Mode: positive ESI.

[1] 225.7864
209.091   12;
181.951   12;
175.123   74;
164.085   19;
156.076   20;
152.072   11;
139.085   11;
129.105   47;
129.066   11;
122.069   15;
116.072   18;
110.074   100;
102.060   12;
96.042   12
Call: No formula scored well. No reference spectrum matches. RT 51 s.

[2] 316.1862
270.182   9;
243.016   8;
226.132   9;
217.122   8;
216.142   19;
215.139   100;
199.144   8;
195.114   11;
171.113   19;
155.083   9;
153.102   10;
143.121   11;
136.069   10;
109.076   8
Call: Ion formula probably C14H26N3O5+. RT 130 s.
Peak formulas, by exact mass: 109.076 = C6H9N2+; 153.102 = C8H13N2O+ (C6H13NO4 lost); 171.113 = C8H15N2O2+ (C6H11NO3 lost); 199.144 = C10H19N2O2+ (C4H7NO3 lost); 215.139 = C10H19N2O3+ (C4H7NO2 lost); 270.182 = C13H24N3O3+ (CH2O2 lost)

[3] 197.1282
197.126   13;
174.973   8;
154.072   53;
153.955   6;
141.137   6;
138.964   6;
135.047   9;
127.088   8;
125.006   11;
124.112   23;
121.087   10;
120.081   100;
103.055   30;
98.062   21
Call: Ion formula probably C10H17N2O2+. RT 188 s.
Peak formulas, by exact mass: 103.055 = C8H7+ (C2H10N2O2 lost); 120.081 = C8H10N+ (C2H7NO2 lost); 124.112 = C8H14N+ (C2H3NO2 lost)

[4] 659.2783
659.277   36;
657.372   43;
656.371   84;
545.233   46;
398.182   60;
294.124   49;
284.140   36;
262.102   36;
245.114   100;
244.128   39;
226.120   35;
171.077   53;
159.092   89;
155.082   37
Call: Likely NC(=O)CCC(NC(=O)C(CC(=O)O)NC(=O)C(Cc1c[nH]c2ccccc12)NC(=O)C1CCCN1C(=O)C(N)CC(N)=O)C(=O)O or a close isomer (C29H38N8O10, [M+H]+). RT 252 s.
Peak formulas, by exact mass: 155.082 = C7H11N2O2+; 159.092 = C10H11N2+; 171.077 = C7H11N2O3+; 226.120 = C12H18O4+•; 262.102 = C9H16N3O6+; 294.124 = C17H16N3O2+; 659.277 = C29H39N8O10+ precursor
Candidates for C29H38N8O10 [M+H]+, with the chance of each: NC(=O)CCC(NC(=O)C(CC(=O)O)NC(=O)C(Cc1c[nH]c2ccccc12)NC(=O)C1CCCN1C(=O)C(N)CC(N)=O)C(=O)O: 0.75; not listed: 0.25

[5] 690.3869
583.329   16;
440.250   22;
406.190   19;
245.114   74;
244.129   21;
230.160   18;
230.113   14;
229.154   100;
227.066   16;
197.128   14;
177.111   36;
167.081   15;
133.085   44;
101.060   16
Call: Small ions: 167.081 C8H11N2O2+, 101.060 C5H9O2+. No formula scored well. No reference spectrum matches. RT 390 s.

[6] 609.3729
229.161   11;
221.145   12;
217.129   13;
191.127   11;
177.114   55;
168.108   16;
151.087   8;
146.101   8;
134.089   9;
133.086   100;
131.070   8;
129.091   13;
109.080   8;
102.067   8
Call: Small ions: 151.087 C8H11N2O+, 133.086 C6H13O3+, 131.070 C6H11O3+, 129.091 C7H13O2+. Commonly read as 133.086 (polyethylene glycol unit), though other structures fit. No formula scored well. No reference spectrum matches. RT 393 s.

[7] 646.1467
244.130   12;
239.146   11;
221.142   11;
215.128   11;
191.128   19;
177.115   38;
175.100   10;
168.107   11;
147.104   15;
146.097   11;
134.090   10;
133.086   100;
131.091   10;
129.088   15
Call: Small ions: 146.097 C10H12N+, 133.086 C6H13O3+. Commonly read as 133.086 (polyethylene glycol unit), though other structures fit. No formula scored well. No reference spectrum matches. RT 401 s.

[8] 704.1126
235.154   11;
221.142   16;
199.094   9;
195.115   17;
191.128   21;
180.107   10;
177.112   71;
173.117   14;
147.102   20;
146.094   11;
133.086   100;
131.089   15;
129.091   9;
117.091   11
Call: Small ions: 147.102 C7H15O3+, 133.086 C6H13O3+, 117.091 C6H13O2+. Commonly read as 133.086 (polyethylene glycol unit), though other structures fit. No formula scored well. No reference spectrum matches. RT 412 s.

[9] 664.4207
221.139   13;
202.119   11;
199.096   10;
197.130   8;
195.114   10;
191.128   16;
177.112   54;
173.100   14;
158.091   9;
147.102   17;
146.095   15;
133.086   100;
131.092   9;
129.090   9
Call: Small ions: 147.102 C7H15O3+, 133.086 C6H13O3+. Commonly read as 133.086 (polyethylene glycol unit), though other structures fit. No formula scored well. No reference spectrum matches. RT 414 s.

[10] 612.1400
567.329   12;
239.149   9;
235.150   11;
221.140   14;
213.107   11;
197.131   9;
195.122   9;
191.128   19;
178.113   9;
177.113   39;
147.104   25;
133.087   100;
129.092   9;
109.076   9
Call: Small ions: 133.087 C6H13O3+, 129.092 C7H13O2+, 109.076 C6H9N2+. Commonly read as 133.087 (polyethylene glycol unit), though other structures fit. No formula scored well. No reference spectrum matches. RT 451 s.

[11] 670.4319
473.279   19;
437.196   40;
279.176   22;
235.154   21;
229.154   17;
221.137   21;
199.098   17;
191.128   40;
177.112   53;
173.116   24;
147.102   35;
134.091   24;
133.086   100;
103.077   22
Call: Small ions: 147.102 C7H15O3+, 133.086 C6H13O3+. Commonly read as 133.086 (polyethylene glycol unit), though other structures fit. No formula scored well. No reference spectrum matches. RT 453 s.

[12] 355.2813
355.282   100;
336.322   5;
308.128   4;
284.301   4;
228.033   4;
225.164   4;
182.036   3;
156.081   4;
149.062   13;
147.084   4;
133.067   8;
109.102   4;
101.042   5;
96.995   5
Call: Small ions: 109.102 C8H13+. No formula scored well. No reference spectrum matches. RT 571 s.

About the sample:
Source: Cutibacterium acnes and Staphylococcus aureus
MS platform: maXis
Material: culture XAD16 extract
Method: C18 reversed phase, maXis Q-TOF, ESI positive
Treatment: coculture
Medium: BHI with XAD16
Strain: KPA171202 and JE2
Setting: anaerobic
Extract: methanol-water (4:1)
Title: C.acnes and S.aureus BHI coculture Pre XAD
